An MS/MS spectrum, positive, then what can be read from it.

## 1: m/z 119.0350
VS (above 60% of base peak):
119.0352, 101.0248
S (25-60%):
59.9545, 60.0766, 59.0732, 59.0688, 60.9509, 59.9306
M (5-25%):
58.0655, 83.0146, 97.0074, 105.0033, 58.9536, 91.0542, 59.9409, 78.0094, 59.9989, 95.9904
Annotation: Ion formula probably C5H3N4+. This ion alone may not settle the call. Observed at 25 s.

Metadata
Source given for the study: environmental samples
Instrument: Q Exactive
Study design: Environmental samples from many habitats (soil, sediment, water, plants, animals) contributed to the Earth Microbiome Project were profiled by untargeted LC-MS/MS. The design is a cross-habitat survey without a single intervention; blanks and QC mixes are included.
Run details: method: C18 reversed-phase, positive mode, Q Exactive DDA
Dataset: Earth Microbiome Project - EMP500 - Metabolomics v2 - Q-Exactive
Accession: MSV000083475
